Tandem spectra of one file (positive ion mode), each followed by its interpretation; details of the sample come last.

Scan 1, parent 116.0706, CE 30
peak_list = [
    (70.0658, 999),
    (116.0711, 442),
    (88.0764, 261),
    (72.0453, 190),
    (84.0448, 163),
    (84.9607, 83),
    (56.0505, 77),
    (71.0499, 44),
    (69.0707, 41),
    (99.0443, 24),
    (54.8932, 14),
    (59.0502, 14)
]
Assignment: C5H10NO2+; most likely C5H9NO2 as [M+H]+. No structure assigned. Estimated probability 0.77. It comes off at 2.6 min.
Peak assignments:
- 116.0711 C5H10NO2+ (precursor)
- 88.0764 C4H10NO+ (CO lost)
- 84.0448 C4H6NO+ (CH4O lost)
- 72.0453 C3H6NO+ (C2H4O lost)
- 71.0499 C4H7O+ (CH3NO lost)
- 70.0658 C4H8N+ (CH2O2 lost)
- 56.0505 C3H6N+ (C2H4O2 lost)

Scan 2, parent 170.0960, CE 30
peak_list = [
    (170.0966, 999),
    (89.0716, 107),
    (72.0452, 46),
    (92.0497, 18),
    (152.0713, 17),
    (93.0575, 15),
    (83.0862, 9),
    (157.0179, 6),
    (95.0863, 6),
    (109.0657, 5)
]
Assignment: The ion is C12H12N+. It comes off at 2.5 min.

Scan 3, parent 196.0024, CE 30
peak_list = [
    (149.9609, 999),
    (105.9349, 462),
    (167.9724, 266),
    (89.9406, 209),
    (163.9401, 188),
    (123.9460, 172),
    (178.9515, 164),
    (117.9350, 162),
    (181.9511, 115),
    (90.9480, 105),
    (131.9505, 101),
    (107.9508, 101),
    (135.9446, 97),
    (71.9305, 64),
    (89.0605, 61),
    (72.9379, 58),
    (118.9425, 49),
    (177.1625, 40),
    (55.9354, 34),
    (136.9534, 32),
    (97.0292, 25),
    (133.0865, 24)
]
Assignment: Likely inorganic or metal-containing ion. Estimated probability 0.80. It comes off at 2.5 min.

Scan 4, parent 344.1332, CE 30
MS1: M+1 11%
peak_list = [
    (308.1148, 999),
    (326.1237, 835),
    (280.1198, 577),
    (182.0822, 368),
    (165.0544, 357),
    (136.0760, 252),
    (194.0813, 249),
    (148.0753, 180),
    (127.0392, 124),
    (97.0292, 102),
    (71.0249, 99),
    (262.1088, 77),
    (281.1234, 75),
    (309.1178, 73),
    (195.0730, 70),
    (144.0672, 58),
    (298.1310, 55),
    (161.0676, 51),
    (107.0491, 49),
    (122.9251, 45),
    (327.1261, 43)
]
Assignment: [M+H]+ of C15H21NO8; probably N-Fructosyl tyrosine, O=C(O)C(Cc1ccc(O)cc1)NCC1(O)OC(CO)C(O)C1O or a near isomer. Likely class: Carboxylic acids and derivatives. Estimated probability 0.75. It comes off at 2.5 min.
Chance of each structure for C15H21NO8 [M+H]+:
- N-(1-deoxy-fructopyranos-1-yl)-tyrosine betaine, O=C(O)C(Cc1ccc(O)cc1)NCC1(O)OCC(O)C(O)C1O: 0.15
- N-Fructosyl tyrosine, O=C(O)C(Cc1ccc(O)cc1)NCC1(O)OC(CO)C(O)C1O: 0.11
- O=C(O)C(Cc1ccc(O)cc1)NCC(=O)C(O)C(O)C(O)CO: 0.03
- not listed: 0.71
Peak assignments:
- 326.1237 C15H20NO7+ (H2O lost)
- 308.1148 C15H18NO6+ (2 H2O lost)
- 280.1198 C14H18NO5+ (CH2O2 + H2O lost)
- 262.1088 C14H16NO4+ (CH6O4 lost)
- 194.0813 C10H12NO3+
- 182.0822 C9H12NO3+
- 165.0544 C9H9O3+
- 148.0753 C9H10NO+
- 136.0760 C8H10NO+
- 127.0392 C6H7O3+
- 107.0491 C7H7O+
- 97.0292 C5H5O2+

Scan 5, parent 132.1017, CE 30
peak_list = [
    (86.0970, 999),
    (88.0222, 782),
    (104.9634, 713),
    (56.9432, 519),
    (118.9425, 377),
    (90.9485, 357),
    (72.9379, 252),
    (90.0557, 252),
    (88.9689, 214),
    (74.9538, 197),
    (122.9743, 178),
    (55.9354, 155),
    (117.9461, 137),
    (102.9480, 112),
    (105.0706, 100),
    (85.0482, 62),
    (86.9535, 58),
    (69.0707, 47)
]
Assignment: The ion is C6H14NO2+. Much of the strong signal is not assigned to this ion. It comes off at 2.4 min.

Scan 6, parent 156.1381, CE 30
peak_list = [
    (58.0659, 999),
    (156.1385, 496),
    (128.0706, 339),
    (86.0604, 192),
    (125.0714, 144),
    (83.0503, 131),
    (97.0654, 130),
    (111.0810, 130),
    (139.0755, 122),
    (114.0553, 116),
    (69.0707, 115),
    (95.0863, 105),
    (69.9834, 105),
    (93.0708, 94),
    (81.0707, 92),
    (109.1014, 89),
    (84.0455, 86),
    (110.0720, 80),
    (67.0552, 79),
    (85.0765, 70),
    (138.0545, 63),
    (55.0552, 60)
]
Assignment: C9H18NO+; most likely C9H17NO as [M+H]+. No structure assigned. Estimated probability 0.77. It comes off at 2.5 min.
Peak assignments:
- 156.1385 C9H18NO+ (precursor)
- 111.0810 C7H11O+ (C2H7N lost)
- 109.1014 C8H13+ (CH5NO lost)
- 97.0654 C6H9O+ (C3H9N lost)
- 95.0863 C7H11+ (C2H7NO lost)
- 93.0708 C7H9+ (C2H9NO lost)
- 86.0604 C4H8NO+ (C5H10 lost)
- 84.0455 C4H6NO+ (C5H12 lost)
- 83.0503 C5H7O+ (C4H11N lost)
- 81.0707 C6H9+ (C3H9NO lost)
- 69.0707 C5H9+ (C4H9NO lost)
- 67.0552 C5H7+ (C4H11NO lost)
- 58.0659 C3H8N+ (C6H10O lost)
- 55.0552 C4H7+

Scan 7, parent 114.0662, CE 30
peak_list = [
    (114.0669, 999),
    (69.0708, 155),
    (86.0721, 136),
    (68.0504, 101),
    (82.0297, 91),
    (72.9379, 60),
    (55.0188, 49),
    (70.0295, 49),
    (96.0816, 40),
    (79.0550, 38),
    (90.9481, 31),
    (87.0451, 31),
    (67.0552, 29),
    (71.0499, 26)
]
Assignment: Ion formula probably C4H8N3O+. It comes off at 2.6 min.

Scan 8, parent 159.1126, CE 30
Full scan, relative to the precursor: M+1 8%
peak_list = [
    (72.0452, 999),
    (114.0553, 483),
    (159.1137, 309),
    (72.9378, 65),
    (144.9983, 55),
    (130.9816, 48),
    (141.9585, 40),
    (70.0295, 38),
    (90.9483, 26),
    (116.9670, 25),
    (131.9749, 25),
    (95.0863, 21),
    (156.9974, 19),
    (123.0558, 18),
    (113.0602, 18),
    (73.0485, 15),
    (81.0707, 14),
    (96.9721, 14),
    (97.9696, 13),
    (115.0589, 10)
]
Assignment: Tentatively N,N-dimethylmorpholine-4-carboxamide, CN(C)C(=O)N1CCOCC1 or a related isomer (C7H14N2O2, [M+H]+). Estimated probability 0.51. It comes off at 2.5 min.
Chance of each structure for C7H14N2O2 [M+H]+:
- N,N-dimethylmorpholine-4-carboxamide, CN(C)C(=O)N1CCOCC1: 0.40
- not listed: 0.60
Peak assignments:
- 159.1137 C7H15N2O2+ (precursor)
- 114.0553 C5H8NO2+ (C2H7N lost)
- 72.0452 C3H6NO+ (C4H9NO lost)

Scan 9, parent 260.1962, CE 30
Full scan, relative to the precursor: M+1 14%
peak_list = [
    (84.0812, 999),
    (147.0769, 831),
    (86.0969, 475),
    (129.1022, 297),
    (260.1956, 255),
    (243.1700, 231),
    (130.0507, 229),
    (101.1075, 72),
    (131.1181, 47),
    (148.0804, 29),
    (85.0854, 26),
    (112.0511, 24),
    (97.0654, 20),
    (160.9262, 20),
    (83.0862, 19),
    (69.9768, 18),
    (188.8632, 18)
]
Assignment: [M+H]+ of C12H25N3O3; probably H-Lys-Leu-OH, CC(C)CC(NC(=O)C(N)CCCCN)C(=O)O or a near isomer. Likely class: Carboxylic acids and derivatives. Estimated probability 0.74. It comes off at 2.5 min.
Chance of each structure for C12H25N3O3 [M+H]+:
- Lysyl-Isoleucine, CCC(C)C(NC(=O)C(N)CCCCN)C(=O)O: 0.09
- isoleucyl-lysine, CCC(C)C(N)C(=O)NC(CCCCN)C(=O)O: 0.05
- H-Lys-Leu-OH, CC(C)CC(NC(=O)C(N)CCCCN)C(=O)O: 0.05
- 6-amino-2-(2-aminohexanoylamino)hexanoic acid, CCCCC(N)C(=O)NC(CCCCN)C(=O)O: 0.03
- not listed: 0.78
Peak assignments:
- 260.1956 C12H26N3O3+ (precursor)
- 147.0769 C5H11N2O3+
- 131.1181 C6H15N2O+
- 130.0507 C5H8NO3+
- 129.1022 C6H13N2O+
- 101.1075 C5H13N2+
- 86.0969 C5H12N+
- 84.0812 C5H10N+

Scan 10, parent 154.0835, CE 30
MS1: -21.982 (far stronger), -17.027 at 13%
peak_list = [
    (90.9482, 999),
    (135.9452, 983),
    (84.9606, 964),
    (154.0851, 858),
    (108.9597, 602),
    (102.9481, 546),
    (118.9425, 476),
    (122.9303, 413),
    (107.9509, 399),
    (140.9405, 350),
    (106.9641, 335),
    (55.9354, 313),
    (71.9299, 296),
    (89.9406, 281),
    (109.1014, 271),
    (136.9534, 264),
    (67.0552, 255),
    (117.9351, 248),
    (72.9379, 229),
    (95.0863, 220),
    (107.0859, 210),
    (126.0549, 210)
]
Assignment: The ion is C6H13NNaO2+. This ion alone may not settle the call. Much of the strong signal is not assigned to this ion. It comes off at 2.5 min.

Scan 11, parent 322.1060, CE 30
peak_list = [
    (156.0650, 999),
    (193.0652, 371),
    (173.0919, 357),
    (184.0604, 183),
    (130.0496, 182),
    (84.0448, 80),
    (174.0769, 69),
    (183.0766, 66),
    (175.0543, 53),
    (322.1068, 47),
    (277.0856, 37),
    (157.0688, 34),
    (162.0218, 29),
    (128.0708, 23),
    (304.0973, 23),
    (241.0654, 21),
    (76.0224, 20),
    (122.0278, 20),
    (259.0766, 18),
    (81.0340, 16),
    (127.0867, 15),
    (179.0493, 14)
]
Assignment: C11H20N3O6S+; most likely C11H19N3O6S as [M+H]+. No structure assigned. Likely class: Carboxylic acids and derivatives. Estimated probability 1.00. It comes off at 2.5 min.
Chance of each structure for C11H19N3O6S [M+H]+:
- CC(NC(CCC(N)=O)C(=O)O)C(=O)NC(CS)C(=O)O (in silico): 0.19
- not listed: 0.81
Peak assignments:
- 322.1068 C11H20N3O6S+ (precursor)
- 193.0652 C6H13N2O3S+
- 184.0604 C8H10NO4+
- 183.0766 C8H11N2O3+
- 175.0543 C6H11N2O2S+
- 174.0769 C7H12NO4+
- 173.0919 C7H13N2O3+
- 130.0496 C5H8NO3+
- 84.0448 C4H6NO+

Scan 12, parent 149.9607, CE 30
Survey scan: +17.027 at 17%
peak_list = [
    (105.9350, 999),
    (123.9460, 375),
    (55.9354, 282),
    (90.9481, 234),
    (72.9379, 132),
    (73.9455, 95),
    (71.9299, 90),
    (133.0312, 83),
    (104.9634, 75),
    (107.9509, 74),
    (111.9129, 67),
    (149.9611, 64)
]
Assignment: Likely inorganic or metal-containing ion. Estimated probability 0.80. It comes off at 2.4 min.

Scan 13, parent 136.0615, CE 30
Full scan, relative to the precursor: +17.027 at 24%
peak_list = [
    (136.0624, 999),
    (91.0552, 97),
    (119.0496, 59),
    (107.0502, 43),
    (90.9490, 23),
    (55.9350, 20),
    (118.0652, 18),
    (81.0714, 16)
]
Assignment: The ion is C5H6N5+. It comes off at 2.4 min.

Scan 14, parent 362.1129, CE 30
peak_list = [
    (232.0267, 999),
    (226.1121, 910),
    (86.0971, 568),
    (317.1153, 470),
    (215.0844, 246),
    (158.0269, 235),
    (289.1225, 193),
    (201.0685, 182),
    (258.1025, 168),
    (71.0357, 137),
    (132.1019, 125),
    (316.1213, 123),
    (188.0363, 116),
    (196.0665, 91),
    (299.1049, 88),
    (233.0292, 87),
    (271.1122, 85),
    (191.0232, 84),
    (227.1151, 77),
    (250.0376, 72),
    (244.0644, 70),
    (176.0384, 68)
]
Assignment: Fragments with one fitting formula: 86.0971 C5H12N+. Possible markers: 86.0971 (leucine or isoleucine immonium). No formula scored well. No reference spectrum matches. It comes off at 2.5 min.

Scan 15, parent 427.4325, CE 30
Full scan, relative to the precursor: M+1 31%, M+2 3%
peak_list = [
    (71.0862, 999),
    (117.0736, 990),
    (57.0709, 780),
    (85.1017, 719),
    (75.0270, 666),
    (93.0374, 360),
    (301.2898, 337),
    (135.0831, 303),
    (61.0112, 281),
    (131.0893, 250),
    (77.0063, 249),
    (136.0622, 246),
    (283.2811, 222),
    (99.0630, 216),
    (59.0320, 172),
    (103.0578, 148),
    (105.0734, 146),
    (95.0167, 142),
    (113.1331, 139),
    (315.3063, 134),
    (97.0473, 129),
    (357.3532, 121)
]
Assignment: Fragments with one fitting formula: 136.0622 C5H6N5+, 113.1331 C8H17+, 85.1017 C6H13+, 71.0862 C5H11+. Possible markers: 136.0622 (protonated adenine). No formula scored well. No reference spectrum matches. It comes off at 2.4 min.

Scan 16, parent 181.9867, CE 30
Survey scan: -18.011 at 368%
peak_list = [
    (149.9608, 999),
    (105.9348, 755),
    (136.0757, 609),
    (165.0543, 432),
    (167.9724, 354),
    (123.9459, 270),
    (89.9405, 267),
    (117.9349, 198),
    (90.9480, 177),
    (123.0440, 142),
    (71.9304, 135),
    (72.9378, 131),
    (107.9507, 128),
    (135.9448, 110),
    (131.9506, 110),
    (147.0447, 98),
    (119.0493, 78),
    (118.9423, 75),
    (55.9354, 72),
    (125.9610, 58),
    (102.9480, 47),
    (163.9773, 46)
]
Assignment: Likely inorganic or metal-containing ion. Estimated probability 0.80. It comes off at 2.6 min.

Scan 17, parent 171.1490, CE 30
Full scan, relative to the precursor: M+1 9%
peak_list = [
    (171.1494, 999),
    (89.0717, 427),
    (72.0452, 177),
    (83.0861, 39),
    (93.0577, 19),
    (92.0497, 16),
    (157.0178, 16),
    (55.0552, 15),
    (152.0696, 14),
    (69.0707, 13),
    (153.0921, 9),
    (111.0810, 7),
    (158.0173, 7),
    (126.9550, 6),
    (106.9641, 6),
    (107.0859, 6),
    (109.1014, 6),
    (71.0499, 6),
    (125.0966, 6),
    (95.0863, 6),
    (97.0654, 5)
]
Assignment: Tentatively 3-Cyclohexyl-1,1-dimethylurea, CN(C)C(=O)NC1CCCCC1 (C9H18N2O, [M+H]+). Estimated probability 0.65. It comes off at 2.5 min.
Chance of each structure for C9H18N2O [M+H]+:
- 3-Cyclohexyl-1,1-dimethylurea, CN(C)C(=O)NC1CCCCC1: 0.65
- not listed: 0.35
Peak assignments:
- 171.1494 C9H19N2O+ (precursor)
- 89.0717 C3H9N2O+ (C6H10 lost)
- 83.0861 C6H11+ (C3H8N2O lost)
- 72.0452 C3H6NO+ (C6H13N lost)

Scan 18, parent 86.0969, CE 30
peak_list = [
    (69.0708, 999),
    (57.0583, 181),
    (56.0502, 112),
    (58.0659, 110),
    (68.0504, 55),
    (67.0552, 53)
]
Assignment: Mass differences fit NH3 to 69.0708, C2H4 to 58.0659. Fragments with one fitting formula: 56.0502 C3H6N+. No formula scored well. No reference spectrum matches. It comes off at 2.5 min.

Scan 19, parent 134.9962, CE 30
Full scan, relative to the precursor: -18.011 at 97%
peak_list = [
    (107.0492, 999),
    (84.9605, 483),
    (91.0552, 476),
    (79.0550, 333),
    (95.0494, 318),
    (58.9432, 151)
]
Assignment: No formula scored well. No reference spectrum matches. It comes off at 2.5 min.

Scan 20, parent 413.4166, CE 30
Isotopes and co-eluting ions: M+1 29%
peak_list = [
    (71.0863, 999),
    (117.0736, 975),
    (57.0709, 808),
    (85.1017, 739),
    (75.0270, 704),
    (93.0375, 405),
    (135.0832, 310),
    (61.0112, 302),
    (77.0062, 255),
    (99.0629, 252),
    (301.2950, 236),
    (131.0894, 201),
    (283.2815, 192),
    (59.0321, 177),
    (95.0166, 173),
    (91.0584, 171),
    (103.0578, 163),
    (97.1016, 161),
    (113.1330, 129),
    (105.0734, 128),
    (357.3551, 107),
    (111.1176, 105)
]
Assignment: Mass differences fit C4H8 to 357.3551. Fragments with one fitting formula: 113.1330 C8H17+, 111.1176 C8H15+, 97.1016 C7H13+, 85.1017 C6H13+, 71.0863 C5H11+. No formula scored well. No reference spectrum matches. It comes off at 2.5 min.

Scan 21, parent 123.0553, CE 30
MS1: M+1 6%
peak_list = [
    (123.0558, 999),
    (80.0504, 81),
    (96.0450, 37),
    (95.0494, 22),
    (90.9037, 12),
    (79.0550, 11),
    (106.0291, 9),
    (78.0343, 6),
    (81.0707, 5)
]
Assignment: [M+H]+ of C6H6N2O; probably Nicotinamide, NC(=O)c1cccnc1 or a near isomer. Likely class: Pyridines and derivatives. Estimated probability 0.72. It comes off at 2.5 min.
Chance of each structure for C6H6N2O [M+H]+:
- Nicotinamide, NC(=O)c1cccnc1: 0.44
- Isonicotinamide, NC(=O)c1ccncc1: 0.05
- not listed: 0.51
Peak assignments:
- 123.0558 C6H7N2O+ (precursor)
- 106.0291 C6H4NO+ (NH3 lost)
- 96.0450 C5H6NO+ (HCN lost)
- 80.0504 C5H6N+ (HNCO lost)
- 78.0343 C5H4N+ (CH3NO lost)

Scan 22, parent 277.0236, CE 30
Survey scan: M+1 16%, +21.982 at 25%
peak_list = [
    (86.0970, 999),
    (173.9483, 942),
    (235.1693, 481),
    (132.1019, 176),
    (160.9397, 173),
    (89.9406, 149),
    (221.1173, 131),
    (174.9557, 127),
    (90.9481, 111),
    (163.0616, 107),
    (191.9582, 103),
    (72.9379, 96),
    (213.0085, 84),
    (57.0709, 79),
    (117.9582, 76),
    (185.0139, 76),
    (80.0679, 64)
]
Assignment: Likely iron adduct ion: FeC9H14N2O3Na+. This scan alone may not settle the call. Estimated probability 0.87. It comes off at 2.5 min.

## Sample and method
Organism or sample type: Homo sapiens
Mass spectrometer: Agilent 6545 QTOF
Preparation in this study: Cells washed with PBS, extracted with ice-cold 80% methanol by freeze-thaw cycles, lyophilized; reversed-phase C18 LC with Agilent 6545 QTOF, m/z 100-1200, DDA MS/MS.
Material: breast cancer cells
Strain: MDA-MB-231
Extract: 80% methanol
Genotype: KDM2B knockdown (shKDM2B)
Sample: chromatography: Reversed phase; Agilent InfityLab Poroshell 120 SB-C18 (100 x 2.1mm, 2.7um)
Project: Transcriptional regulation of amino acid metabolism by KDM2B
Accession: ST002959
